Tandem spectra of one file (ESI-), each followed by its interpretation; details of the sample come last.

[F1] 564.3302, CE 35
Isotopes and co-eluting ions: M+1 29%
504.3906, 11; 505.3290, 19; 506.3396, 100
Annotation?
Ion C27H51NO9P-, likely [M+HCOO]- of C26H50NO7P; structure open. This scan alone may not settle the call. Confidence 0.76. RT 4917 s.

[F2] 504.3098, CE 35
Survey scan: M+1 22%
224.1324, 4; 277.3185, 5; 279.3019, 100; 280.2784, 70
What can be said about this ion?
Tentative composition C25H47NO7P-. Another ion of the same compound would help confirm this. RT 4915 s.

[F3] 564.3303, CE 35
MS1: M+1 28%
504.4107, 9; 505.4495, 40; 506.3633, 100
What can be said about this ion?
Tentative composition C27H51NO9P-. Another ion of the same compound would help confirm this. Some main peaks are unassigned, so the spectrum may be mixed. RT 4914 s.

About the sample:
Listed for the study as a whole: Petroselinum crispum, blank sample
Instrument: LTQ-FT (Thermo Fisher Scientific)
This injection: organism: Petroselinum crispum; tissue: shoot; cultivar: Paramount; treatment: greenhouse grown, 34S labeled
Study: LC-MS analysis of parsley
Repository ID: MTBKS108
